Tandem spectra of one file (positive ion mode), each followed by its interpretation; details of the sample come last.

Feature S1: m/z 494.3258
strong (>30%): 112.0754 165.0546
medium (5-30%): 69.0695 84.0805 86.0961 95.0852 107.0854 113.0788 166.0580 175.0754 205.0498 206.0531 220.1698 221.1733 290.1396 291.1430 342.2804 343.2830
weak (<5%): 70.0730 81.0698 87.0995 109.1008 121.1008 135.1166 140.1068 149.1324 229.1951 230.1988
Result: Low-mass fragments fit 112.0754 C6H10NO+, 107.0854 C8H11+, 95.0852 C7H11+, 86.0961 C5H12N+, 84.0805 C5H10N+, 69.0695 C5H9+. Retention time: 15.3 min.

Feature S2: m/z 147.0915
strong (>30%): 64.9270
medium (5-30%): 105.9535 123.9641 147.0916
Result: Tentative composition C9H11N2+. The call may need more than this one scan. Some main peaks are unassigned, so the spectrum may be mixed. Retention time: 15.3 min.

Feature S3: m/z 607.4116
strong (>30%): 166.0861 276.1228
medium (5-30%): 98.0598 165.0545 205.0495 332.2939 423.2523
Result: Ranked ion formulas (unconfirmed): C37H55N2O5+ (score 0.25, explains 97%). Low-mass fragments fit 166.0861 C9H12NO2+, 98.0598 C5H8NO+. Retention time: 15.3 min.

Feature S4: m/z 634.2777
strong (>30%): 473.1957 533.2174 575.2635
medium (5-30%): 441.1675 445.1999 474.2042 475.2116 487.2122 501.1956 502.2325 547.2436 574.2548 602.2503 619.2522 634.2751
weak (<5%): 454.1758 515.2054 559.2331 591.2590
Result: Losses from the precursor: CH4O to 602.2503, C2H4O2 to 574.2548. Retention time: 15.4 min.

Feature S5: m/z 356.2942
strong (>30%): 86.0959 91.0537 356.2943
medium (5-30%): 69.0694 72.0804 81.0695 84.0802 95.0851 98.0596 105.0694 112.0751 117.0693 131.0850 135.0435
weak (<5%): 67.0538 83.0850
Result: Likely formula C24H37NO ([M+H]+, ion C24H38NO+). Retention time: 15.4 min.
Possible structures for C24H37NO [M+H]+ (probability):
  O=C(C=CCCCCCCCCCCc1ccccc1)N1CCCCC1 (in silico), p=0.18
  other, p=0.82
Peak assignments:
  356.2943 precursor
  131.0850 C10H11+
  117.0693 C9H9+
  112.0751 C6H10NO+
  105.0694 C8H9+
  98.0596 C5H8NO+
  95.0851 C7H11+
  91.0537 C7H7+
  86.0959 C5H12N+
  84.0802 C5H10N+
  83.0850 C6H11+
  81.0695 C6H9+
  72.0804 C4H10N+
  69.0694 C5H9+
  67.0538 C5H7+

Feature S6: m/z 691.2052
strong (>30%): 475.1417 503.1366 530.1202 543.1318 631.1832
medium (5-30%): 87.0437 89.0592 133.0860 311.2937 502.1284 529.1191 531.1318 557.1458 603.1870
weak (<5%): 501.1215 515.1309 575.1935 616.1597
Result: Losses from the precursor: C2H4O2 to 631.1832. Low-mass fragments fit 133.0860 C6H13O3+, 89.0592 C4H9O2+, 87.0437 C4H7O2+. Retention time: 15.4 min.

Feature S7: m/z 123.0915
strong (>30%): 123.0913
medium (5-30%): 67.0413 79.0539 80.0572 81.0695 82.0647
weak (<5%): 53.0383 55.0540 65.0383 67.0540 80.0491 108.0677 108.0760
Result: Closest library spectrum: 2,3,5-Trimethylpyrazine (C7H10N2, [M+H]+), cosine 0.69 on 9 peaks; too weak to name it. Ranked ion formulas (unconfirmed): C7H11N2+ (score 0.89, explains 81%). Top candidate: [M+H]+ of C7H10N2. If C7H11N2+: assigned ions: 82.0647 C5H8N+, 81.0695 C6H9+, 80.0491 C5H6N+, 79.0539 C6H7+, 67.0540 C5H7+, 65.0383 C5H5+, 55.0540 C4H7+, 53.0383 C4H5+. Retention time: 15.4 min.

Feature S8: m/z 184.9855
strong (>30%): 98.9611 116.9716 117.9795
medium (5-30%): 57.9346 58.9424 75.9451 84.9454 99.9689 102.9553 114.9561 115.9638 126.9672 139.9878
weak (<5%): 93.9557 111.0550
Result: Reads as inorganic or metal-containing ion. Retention time: 15.4 min.

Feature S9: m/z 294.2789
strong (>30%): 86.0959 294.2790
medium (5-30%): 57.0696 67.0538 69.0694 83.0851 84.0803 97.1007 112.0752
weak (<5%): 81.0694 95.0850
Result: Tentatively the lipid FA 14:1 amide of piperidine (C19H35NO, [M+H]+). Retention time: 15.4 min.
Peak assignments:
  294.2790 precursor
  112.0752 C6H10NO+
  97.1007 C7H13+
  95.0850 C7H11+
  86.0959 C5H12N+
  84.0803 C5H10N+
  83.0851 C6H11+
  81.0694 C6H9+
  69.0694 C5H9+
  67.0538 C5H7+
  57.0696 C4H9+

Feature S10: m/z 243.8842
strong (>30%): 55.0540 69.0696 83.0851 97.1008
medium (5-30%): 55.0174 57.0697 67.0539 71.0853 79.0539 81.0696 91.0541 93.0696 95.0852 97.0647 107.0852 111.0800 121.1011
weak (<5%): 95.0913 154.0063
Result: No confident match or formula. Retention time: 15.4 min.

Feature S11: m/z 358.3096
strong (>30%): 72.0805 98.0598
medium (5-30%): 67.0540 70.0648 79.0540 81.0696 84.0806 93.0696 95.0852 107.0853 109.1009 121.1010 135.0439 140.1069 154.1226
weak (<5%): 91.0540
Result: Probably FA 20:4 amide of pyrrolidine, C24H39NO, as [M+H]+. Retention time: 15.4 min.
Peak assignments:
  154.1226 C9H16NO+
  140.1069 C8H14NO+
  121.1010 C9H13+
  109.1009 C8H13+
  107.0853 C8H11+
  98.0598 C5H8NO+
  95.0852 C7H11+
  93.0696 C7H9+
  91.0540 C7H7+
  84.0806 C5H10N+
  81.0696 C6H9+
  79.0540 C6H7+
  72.0805 C4H10N+
  70.0648 C4H8N+
  67.0540 C5H7+

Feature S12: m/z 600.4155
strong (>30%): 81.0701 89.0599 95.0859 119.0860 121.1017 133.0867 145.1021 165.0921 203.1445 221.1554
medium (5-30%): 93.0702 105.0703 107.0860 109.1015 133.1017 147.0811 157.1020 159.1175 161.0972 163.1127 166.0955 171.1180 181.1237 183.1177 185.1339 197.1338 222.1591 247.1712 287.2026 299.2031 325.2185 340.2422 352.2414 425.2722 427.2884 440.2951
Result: Low-mass fragments fit 109.1015 C8H13+, 105.0703 C8H9+, 95.0859 C7H11+, 93.0702 C7H9+, 89.0599 C4H9O2+, 81.0701 C6H9+. Retention time: 15.4 min.

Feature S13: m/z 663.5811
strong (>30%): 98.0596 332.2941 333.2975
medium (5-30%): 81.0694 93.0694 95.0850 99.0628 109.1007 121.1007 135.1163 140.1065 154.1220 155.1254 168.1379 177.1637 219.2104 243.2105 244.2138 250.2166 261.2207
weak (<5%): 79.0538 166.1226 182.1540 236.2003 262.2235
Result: Tentative composition C44H75N2O2+. This ion alone may not settle the call. Retention time: 15.5 min.
Peak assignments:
  332.2941 C22H38NO+
  261.2207 C18H29O+
  250.2166 C16H28NO+
  243.2105 C18H27+
  236.2003 C15H26NO+
  219.2104 C16H27+
  182.1540 C11H20NO+
  177.1637 C13H21+
  168.1379 C10H18NO+
  166.1226 C10H16NO+
  154.1220 C9H16NO+
  140.1065 C8H14NO+
  135.1163 C10H15+
  121.1007 C9H13+
  109.1007 C8H13+
  98.0596 C5H8NO+
  95.0850 C7H11+
  93.0694 C7H9+
  81.0694 C6H9+
  79.0538 C6H7+

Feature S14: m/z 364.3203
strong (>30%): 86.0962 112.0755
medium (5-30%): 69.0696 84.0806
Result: Tentatively the lipid FA 18:2;O amide of piperidine (C23H41NO2, [M+H]+). Retention time: 15.5 min.
Peak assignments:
  112.0755 C6H10NO+
  86.0962 C5H12N+
  84.0806 C5H10N+
  69.0696 C5H9+

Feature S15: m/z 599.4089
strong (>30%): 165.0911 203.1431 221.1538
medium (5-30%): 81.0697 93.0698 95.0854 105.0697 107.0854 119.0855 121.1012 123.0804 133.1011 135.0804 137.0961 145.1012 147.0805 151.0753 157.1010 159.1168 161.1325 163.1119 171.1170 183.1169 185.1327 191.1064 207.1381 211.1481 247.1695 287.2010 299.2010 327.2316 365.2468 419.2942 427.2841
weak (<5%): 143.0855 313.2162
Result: Tentative composition C40H55O4+. Retention time: 15.5 min.
Peak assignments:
  427.2841 C27H39O4+
  419.2942 C29H39O2+
  365.2468 C25H33O2+
  327.2316 C22H31O2+
  313.2162 C21H29O2+
  299.2010 C20H27O2+
  287.2010 C19H27O2+
  247.1695 C16H23O2+
  221.1538 C14H21O2+
  211.1481 C16H19+
  207.1381 C13H19O2+
  203.1431 C14H19O+
  191.1064 C12H15O2+
  185.1327 C14H17+
  183.1169 C14H15+
  171.1170 C13H15+
  165.0911 C10H13O2+
  163.1119 C11H15O+
  161.1325 C12H17+
  159.1168 C12H15+
  157.1010 C12H13+
  151.0753 C9H11O2+
  147.0805 C10H11O+
  145.1012 C11H13+
  143.0855 C11H11+
  137.0961 C9H13O+
  135.0804 C9H11O+
  133.1011 C10H13+
  123.0804 C8H11O+
  121.1012 C9H13+
  119.0855 C9H11+
  107.0854 C8H11+
  105.0697 C8H9+
  95.0854 C7H11+
  93.0698 C7H9+
  81.0697 C6H9+

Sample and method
Sample origin: Piper
Instrument: Orbitrap ID-X
Preparation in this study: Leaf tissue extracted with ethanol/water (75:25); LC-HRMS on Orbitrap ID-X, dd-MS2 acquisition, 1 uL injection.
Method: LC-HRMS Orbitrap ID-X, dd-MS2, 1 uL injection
Extract: ethanol/water 75:25
Material: leaf
Project: Piper Plants LC-HRMS Screening
Tags: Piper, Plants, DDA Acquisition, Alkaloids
